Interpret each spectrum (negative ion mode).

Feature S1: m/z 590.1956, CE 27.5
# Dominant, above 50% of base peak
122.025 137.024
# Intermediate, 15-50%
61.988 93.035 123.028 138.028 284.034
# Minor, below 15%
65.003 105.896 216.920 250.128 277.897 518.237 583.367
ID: By mass alone: 93.035 C6H5O-. Often a marker: 93.035 (phenolate); isomers are possible. No formula scored well. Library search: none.

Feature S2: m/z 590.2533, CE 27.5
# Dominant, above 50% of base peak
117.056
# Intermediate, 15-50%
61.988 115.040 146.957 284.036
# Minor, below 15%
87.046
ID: By mass alone: 117.056 C5H9O3-, 87.046 C4H7O2-. No formula scored well. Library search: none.

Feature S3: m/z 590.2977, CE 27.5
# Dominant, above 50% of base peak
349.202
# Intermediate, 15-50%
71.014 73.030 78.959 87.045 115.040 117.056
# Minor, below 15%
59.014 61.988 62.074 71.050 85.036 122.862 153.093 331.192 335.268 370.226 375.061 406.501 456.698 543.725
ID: Formula candidates: C31H44NO10- 0.76. The first would be C31H45NO10 as [M-H]-. If C31H44NO10-: peaks explained: 349.202 C20H29O5-, 331.192 C20H27O4-, 153.093 C9H13O2-, 117.056 C5H9O3-, 115.040 C5H7O3-, 87.045 C4H7O2-, 73.030 C3H5O2-, 71.050 C4H7O-, 71.014 C3H3O2-, 59.014 C2H3O2-. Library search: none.

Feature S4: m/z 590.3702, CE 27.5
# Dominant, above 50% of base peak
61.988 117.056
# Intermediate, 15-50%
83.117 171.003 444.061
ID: Tentative composition C33H52NO8-. (p = 0.51).
Peaks:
117.056 C5H9O3-

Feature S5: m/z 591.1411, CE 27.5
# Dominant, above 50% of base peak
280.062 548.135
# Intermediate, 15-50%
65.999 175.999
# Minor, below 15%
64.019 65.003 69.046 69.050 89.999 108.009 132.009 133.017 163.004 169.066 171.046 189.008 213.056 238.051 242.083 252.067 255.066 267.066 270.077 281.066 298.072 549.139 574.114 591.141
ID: Precursor loses NH3 to 574.114, HNCO to 548.135. Formula candidates: C33H23N2O9- 0.55. The first would be C33H24N2O9 as [M-H]-. If C33H23N2O9-: main product ions: 574.114 C33H20NO9-, 548.135 C32H22NO8-, 298.072 C16H12NO5-, 280.062 C16H10NO4-, 267.066 C16H11O4-, 255.066 C15H11O4-, 238.051 C14H8NO3-, 171.046 C11H7O2-, 65.999 C3NO-, 64.019 C4H2N-. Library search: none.

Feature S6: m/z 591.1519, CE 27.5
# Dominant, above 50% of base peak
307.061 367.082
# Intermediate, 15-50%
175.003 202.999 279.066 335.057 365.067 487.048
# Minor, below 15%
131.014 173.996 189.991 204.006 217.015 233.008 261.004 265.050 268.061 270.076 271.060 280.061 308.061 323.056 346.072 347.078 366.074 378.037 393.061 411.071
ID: Tentative composition C31H27O12-. (p = 0.87).
Peaks:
393.061 C21H13O8- (loss of C10H14O4)
367.082 C20H15O7-
365.067 C20H13O7-
347.078 C17H15O8-
335.057 C19H11O6-
323.056 C18H11O6-
307.061 C18H11O5-
279.066 C17H11O4-
270.076 C12H14O7-•

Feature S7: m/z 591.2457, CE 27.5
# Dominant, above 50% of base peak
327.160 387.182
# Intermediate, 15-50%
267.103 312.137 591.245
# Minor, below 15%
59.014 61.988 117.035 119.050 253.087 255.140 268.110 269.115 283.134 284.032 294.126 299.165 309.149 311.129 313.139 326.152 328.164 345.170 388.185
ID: Tentative composition C30H39O12-. (p = 0.81).
Peaks:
591.245 C30H39O12- precursor
387.182 C22H27O6-
345.170 C20H25O5-
327.160 C20H23O4-
312.137 C19H20O4-•
311.129 C19H19O4-
283.134 C18H19O3-
268.110 C17H16O3-•
267.103 C17H15O3-

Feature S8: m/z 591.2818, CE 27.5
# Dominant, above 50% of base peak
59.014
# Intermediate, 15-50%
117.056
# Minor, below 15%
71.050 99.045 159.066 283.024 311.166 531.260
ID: Tentative composition C31H43O11-. (p = 0.86).
Peaks:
531.260 C29H39O9- (loss of C2H4O2)
159.066 C7H11O4-
117.056 C5H9O3-
59.014 C2H3O2-

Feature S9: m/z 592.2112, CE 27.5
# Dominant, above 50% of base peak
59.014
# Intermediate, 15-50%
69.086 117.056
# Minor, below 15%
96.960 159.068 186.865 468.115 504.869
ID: By mass alone: 159.068 C8H7N4-, 117.056 C5H9O3-, 59.014 C2H3O2-. No formula scored well. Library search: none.

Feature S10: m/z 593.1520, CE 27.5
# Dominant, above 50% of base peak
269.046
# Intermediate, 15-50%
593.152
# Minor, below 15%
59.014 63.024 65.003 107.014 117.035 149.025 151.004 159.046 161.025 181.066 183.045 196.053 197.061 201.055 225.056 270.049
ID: Tentatively Apigenin 7-allosyl-(1->2)-glucoside, O=c1cc(-c2ccc(O)cc2)oc2cc(OC3OC(CO)C(O)C(O)C3OC3OC(CO)C(O)C(O)C3O)cc(O)c12 or a related isomer (C27H30O15, [M-H]-). Class: Flavonoids. (p = 0.52).
Peaks:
593.152 C27H29O15- precursor
269.046 C15H9O5-
225.056 C14H9O3-
117.035 C8H5O-
Candidates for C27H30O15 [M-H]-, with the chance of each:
Apigenin 7-allosyl-(1->2)-glucoside, O=c1cc(-c2ccc(O)cc2)oc2cc(OC3OC(CO)C(O)C(O)C3OC3OC(CO)C(O)C(O)C3O)cc(O)c12: 10%
none of these: 90%

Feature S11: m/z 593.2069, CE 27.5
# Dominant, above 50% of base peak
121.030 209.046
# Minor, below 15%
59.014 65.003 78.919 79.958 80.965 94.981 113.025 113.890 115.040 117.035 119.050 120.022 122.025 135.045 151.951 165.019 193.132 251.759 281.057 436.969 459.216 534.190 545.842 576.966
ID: By mass alone: 115.040 C5H7O3-, 59.014 C2H3O2-. No formula scored well. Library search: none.

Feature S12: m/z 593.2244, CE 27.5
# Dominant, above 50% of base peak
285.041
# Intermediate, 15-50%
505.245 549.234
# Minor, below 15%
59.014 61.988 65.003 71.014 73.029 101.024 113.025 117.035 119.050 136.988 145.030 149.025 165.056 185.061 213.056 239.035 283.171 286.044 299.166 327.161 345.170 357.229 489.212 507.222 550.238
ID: Formula candidates: C29H37O13- 0.90. The first would be C29H38O13 as [M-H]-. If C29H37O13-: peaks explained: 549.234 C28H37O11-, 505.245 C27H37O9-, 285.041 C15H9O6-, 73.029 C3H5O2-, 59.014 C2H3O2-. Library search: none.

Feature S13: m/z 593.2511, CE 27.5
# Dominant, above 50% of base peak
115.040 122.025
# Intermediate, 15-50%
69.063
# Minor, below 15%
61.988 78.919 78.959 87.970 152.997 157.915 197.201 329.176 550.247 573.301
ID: Precursor loses HNCO to 550.247. By mass alone: 115.040 C5H7O3-. No formula scored well. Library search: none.

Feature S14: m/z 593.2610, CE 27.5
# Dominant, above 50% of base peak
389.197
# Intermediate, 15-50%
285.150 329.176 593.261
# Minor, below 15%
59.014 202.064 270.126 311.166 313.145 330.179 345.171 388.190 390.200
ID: C30H41O12-; most likely C30H42O12 as [M-H]-. No structure assigned. (p = 0.85).
Peaks:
593.261 C30H41O12- precursor
389.197 C22H29O6-
329.176 C20H25O4-
311.166 C20H23O3-
285.150 C18H21O3-

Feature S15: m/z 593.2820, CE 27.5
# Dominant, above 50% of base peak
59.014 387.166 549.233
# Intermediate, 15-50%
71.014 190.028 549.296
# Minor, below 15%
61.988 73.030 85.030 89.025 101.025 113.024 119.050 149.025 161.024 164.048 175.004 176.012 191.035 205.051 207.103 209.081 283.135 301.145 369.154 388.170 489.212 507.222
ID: Tentative composition C27H45O14-. (p = 0.65).
Peaks:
489.212 C26H33O9- (loss of CH12O5)
387.166 C18H27O9-
301.145 C18H21O4-
283.135 C18H19O3-
207.103 C12H15O3-
205.051 C11H9O4-
191.035 C10H7O4-
190.028 C10H6O4-•
161.024 C9H5O3-
149.025 C8H5O3-
119.050 C8H7O-
113.024 C5H5O3-
101.025 C4H5O3-
89.025 C3H5O3-
85.030 C4H5O2-
73.030 C3H5O2-
71.014 C3H3O2-
59.014 C2H3O2-

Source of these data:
Source given for the study: Scutellaria barbata
Acquired on: Q Exactive
Data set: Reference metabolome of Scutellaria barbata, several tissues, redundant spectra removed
